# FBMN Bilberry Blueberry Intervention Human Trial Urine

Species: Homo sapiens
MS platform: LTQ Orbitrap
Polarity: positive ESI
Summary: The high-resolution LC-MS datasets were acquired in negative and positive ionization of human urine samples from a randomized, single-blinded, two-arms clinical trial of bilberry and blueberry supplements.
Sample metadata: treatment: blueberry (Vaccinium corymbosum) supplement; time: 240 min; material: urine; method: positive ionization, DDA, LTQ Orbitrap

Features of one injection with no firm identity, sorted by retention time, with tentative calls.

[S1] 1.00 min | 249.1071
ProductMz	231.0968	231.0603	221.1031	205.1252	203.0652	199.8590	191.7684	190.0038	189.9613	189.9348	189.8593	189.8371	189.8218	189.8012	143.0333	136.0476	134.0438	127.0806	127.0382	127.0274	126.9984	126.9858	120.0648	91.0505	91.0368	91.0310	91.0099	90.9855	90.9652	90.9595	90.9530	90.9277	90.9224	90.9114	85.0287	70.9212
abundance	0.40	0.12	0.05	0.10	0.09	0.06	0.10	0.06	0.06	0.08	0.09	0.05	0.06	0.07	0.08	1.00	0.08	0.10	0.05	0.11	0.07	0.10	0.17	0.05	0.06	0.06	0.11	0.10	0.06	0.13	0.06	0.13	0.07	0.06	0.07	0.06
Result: Precursor loses H2O to 231.0968, C5H7NO3 to 120.0648.

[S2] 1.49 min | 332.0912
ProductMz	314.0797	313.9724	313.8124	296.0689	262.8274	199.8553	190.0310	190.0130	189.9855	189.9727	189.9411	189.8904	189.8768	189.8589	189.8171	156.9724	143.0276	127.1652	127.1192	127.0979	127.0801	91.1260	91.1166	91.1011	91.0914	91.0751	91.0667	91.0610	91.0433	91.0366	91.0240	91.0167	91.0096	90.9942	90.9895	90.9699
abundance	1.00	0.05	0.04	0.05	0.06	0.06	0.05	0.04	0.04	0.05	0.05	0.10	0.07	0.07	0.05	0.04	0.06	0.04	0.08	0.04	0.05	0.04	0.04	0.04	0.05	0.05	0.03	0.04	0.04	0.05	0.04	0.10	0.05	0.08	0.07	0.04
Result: Precursor loses H2O to 314.0797. Formula candidates: C20H14NO4+, score 0.76.

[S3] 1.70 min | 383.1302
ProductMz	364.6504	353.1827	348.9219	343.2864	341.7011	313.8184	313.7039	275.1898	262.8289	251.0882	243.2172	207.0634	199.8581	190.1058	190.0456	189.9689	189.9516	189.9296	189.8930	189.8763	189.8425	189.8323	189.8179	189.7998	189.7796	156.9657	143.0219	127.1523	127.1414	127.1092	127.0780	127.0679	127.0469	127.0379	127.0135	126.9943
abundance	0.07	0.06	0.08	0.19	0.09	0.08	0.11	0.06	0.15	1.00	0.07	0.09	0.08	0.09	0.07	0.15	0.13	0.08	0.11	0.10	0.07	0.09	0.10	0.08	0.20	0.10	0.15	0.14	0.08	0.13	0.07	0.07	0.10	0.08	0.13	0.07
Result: Best ion formula, uncertain: C16H24NaO9+. Much of the strong signal is not assigned to this ion.

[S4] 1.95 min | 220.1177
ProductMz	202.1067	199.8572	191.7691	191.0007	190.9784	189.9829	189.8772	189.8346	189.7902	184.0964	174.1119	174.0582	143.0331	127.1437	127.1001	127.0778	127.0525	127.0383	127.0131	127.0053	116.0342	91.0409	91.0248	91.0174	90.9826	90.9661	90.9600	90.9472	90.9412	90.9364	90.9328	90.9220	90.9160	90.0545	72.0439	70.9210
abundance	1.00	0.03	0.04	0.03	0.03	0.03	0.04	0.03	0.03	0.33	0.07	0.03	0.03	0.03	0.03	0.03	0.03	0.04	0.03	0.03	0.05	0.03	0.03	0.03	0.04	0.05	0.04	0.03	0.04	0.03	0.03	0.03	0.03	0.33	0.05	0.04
ann	C9H16NO4+ (H2O lost)	-	-	-	-	-	-	-	-	C9H14NO3+ (2 H2O lost)	C8H16NO3+ (CH2O2 lost)	-	-	-	-	-	-	-	-	-	C4H6NO3+	-	-	-	-	-	-	-	-	-	-	-	-	C3H8NO2+	C3H6NO+	-
Result: Tentatively pantothenic acid, CC(C)(CO)C(O)C(=O)NCCC(=O)O (C9H17NO5, [M+H]+).
Candidates for C9H17NO5 [M+H]+, with the chance of each: pantothenic acid, CC(C)(CO)C(O)C(=O)NCCC(=O)O (0.56); Hyacinthacine c4, CC1C(O)C(O)C2C(O)C(O)C(CO)N12 (0.06); other (0.38)

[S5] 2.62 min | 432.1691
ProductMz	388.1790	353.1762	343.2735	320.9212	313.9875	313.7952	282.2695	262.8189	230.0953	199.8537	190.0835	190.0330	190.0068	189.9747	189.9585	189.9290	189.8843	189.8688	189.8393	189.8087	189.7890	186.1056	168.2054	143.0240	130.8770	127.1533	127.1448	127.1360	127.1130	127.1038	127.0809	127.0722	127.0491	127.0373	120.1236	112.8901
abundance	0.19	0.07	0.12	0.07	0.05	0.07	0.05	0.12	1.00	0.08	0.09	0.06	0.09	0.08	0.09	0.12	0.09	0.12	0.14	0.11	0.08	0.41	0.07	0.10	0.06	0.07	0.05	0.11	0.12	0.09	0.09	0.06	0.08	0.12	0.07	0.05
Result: Precursor loses CO2 to 388.1790.

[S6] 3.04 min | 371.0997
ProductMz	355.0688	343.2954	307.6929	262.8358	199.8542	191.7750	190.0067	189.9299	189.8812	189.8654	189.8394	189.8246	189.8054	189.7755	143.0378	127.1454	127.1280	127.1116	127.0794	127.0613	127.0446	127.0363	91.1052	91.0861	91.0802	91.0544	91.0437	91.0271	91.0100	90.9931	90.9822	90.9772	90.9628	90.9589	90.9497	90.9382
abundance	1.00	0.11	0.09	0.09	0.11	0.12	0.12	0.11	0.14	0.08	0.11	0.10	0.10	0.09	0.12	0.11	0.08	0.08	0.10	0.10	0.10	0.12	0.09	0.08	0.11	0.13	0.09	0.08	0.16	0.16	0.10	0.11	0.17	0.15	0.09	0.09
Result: No annotation.

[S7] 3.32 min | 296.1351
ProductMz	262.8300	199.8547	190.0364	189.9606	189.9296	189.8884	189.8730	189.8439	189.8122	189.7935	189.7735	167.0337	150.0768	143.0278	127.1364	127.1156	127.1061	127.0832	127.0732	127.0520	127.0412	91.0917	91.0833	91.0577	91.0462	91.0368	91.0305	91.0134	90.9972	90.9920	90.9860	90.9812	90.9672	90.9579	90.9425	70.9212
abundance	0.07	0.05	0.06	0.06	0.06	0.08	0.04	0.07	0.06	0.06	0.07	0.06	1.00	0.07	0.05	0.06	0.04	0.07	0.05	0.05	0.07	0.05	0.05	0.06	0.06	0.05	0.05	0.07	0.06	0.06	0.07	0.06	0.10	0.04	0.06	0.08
ann	-	-	-	-	-	-	-	-	-	-	-	C8H7O4+	C6H8N5+	-	-	-	-	-	-	-	-	-	-	-	-	-	-	-	-	-	-	-	-	-	-	-
Result: Best ion formula, uncertain: C12H18N5O4+.

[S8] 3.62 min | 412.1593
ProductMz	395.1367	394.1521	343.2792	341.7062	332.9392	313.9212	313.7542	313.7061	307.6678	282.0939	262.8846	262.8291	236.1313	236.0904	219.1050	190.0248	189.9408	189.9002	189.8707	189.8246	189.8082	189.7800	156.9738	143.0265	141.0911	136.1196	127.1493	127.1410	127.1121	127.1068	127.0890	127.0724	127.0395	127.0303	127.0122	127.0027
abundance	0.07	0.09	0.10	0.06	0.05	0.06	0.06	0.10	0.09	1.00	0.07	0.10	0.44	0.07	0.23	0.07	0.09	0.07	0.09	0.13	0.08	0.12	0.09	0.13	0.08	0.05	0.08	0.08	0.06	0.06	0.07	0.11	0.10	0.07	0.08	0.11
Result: Unassigned.

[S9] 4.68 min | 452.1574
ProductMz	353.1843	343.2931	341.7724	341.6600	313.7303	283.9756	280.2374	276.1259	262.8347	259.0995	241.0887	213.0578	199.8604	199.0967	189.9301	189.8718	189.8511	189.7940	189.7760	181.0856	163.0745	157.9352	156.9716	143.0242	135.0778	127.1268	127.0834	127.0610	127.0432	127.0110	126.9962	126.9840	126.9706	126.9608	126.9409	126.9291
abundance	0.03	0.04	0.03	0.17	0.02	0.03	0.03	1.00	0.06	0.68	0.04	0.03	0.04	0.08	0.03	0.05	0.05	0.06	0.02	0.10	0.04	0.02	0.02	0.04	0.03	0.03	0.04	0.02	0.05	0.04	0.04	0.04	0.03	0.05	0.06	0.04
ann	-	-	-	-	-	-	-	C12H22NO4S+	-	C12H19O4S+	-	-	-	C10H15O4+	-	-	-	-	-	C10H13O3+	C10H11O2+	-	-	-	-	-	-	-	-	-	-	C5H3O2S+	-	-	-	-
Result: Best ion formula, uncertain: C18H30NO10S+.

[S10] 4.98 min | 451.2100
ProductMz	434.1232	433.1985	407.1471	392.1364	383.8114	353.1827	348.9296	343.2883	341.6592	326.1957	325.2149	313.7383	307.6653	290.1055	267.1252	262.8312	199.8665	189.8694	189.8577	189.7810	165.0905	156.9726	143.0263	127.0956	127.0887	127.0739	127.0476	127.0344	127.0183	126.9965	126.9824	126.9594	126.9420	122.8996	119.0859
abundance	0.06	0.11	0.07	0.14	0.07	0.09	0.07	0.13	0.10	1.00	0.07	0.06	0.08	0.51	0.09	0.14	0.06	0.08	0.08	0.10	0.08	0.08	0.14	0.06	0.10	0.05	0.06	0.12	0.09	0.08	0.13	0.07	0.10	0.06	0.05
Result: Precursor loses H2O to 433.1985, C3H9N to 392.1364.

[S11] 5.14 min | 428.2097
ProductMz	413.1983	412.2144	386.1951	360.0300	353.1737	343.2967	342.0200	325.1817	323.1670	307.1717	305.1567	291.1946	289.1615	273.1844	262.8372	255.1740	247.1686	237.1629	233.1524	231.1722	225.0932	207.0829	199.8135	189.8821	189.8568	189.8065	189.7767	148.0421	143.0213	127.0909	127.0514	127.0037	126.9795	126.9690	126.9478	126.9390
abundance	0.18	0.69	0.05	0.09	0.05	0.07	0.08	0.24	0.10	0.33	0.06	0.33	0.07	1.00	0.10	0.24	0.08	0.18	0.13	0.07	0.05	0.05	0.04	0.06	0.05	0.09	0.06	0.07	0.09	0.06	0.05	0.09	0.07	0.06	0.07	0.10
ann	-	-	-	-	-	-	-	C18H29O3S+	C18H27O3S+	C18H27O2S+	C18H25O2S+	C18H27O3+	C18H25OS+	C18H25O2+	-	C18H23O+	C16H23O2+	C18H21+	C15H21O2+	-	C12H17O2S+	C12H15OS+	-	-	-	-	-	C5H10NO2S+	-	-	-	-	-	CH3O5S+	-	-
Result: Best ion formula, uncertain: C21H34NO6S+. This scan alone may not settle the call.

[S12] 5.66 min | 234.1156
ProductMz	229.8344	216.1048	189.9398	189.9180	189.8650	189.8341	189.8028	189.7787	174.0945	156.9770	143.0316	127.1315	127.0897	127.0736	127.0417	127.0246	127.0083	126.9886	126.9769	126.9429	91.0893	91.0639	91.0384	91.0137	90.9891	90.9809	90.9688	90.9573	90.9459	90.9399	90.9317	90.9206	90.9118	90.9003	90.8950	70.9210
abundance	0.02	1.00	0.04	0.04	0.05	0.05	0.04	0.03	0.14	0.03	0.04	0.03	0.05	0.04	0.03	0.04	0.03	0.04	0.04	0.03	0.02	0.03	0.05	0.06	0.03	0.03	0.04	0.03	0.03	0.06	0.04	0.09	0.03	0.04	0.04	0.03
ann	-	C10H18NO2S+ (H2O lost)	-	-	-	-	-	-	C8H16NOS+ (C2H4O2 lost)	-	-	-	-	-	-	-	-	-	-	-	-	-	C3H7O3+	-	-	-	-	-	-	-	-	-	-	-	-	-
Result: C10H20NO3S+; most likely C10H19NO3S as [M+H]+. No structure assigned.
Candidates for C10H19NO3S [M+H]+, with the chance of each: CCC(O)C(C)C(=O)SCCNC(C)=O (0.10); other (0.90)

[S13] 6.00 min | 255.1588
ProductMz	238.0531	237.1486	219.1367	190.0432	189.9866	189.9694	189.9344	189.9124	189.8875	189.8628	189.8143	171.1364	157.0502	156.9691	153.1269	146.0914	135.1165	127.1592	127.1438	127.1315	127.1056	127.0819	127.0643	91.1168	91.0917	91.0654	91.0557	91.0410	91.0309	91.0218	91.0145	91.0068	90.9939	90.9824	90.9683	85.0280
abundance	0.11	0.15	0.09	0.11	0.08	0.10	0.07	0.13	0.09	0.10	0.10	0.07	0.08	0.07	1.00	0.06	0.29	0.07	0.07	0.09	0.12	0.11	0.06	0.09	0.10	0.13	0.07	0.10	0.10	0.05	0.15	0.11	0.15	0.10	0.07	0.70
ann	-	C14H21O3+ (H2O lost)	C14H19O2+ (2 H2O lost)	-	-	-	-	-	-	-	-	-	C7H9O4+ (C7H14 lost)	-	C10H17O+	-	C10H15+	-	-	-	-	-	-	-	-	-	-	-	-	-	-	-	-	-	-	C4H5O2+
Result: C14H23O4+; most likely C14H22O4 as [M+H]+. No structure assigned.
Candidates for C14H22O4 [M+H]+, with the chance of each: 7-deoxybotrylactone, CC1CC2(C)OC(C)(C1)C1(C)OC(=O)C(C)C2O1 (0.13); CC(=O)OC1CC2(C)C(OC(C)=O)CC1C2(C)C (0.04); other (0.83)

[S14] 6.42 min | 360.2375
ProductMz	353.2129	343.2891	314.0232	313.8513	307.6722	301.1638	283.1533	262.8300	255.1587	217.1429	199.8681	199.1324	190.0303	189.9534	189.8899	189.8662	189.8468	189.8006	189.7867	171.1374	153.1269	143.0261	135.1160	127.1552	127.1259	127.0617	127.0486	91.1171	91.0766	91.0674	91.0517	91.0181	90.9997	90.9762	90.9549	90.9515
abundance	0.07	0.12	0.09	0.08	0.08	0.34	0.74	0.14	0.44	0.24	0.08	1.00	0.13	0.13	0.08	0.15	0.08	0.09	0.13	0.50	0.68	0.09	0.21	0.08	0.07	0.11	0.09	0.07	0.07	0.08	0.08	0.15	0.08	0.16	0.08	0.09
ann	-	-	-	-	-	C15H25O6+ (C3H9N lost)	C15H23O5+ (C3H11NO lost)	-	C14H23O4+	C11H21O4+	-	C11H19O3+	-	-	-	-	-	-	-	C10H19O2+	C10H17O+	-	C10H15+	-	-	-	-	-	-	-	-	-	-	-	-	-
Result: Best ion formula, uncertain: C18H34NO6+.

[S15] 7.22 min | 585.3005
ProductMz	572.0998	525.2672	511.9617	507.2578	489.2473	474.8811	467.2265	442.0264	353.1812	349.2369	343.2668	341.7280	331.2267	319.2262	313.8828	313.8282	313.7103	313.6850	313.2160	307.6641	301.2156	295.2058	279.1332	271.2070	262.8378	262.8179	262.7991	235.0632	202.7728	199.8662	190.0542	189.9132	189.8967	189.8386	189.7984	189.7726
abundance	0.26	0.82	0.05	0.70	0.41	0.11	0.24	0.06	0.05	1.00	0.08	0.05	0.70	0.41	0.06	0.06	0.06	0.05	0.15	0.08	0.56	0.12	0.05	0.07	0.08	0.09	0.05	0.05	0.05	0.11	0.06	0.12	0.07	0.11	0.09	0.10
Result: Formula candidates: C28H45N2O11+, score 0.24.

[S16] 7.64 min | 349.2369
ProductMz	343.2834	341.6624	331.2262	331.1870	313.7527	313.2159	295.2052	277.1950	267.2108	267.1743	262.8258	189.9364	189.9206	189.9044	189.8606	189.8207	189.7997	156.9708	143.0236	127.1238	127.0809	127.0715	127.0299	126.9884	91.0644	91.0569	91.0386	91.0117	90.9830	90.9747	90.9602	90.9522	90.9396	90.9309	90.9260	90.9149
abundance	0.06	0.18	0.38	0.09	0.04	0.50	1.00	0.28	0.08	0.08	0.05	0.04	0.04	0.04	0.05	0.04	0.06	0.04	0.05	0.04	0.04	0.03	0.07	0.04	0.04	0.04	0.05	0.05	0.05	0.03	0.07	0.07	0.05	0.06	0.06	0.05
ann	-	-	C21H31O3+ (H2O lost)	-	-	C21H29O2+ (2 H2O lost)	C21H27O+ (3 H2O lost)	C21H25+ (H8O4 lost)	C20H27+ (CH6O4 lost)	C19H23O+ (C2H10O3 lost)	-	-	-	-	-	-	-	-	-	-	-	-	-	-	-	-	C3H7O3+	-	-	-	-	-	-	-	-	-
Result: C21H33O4+; most likely C21H32O4 as [M+H]+. No structure assigned. Likely class: Steroids and steroid derivatives.
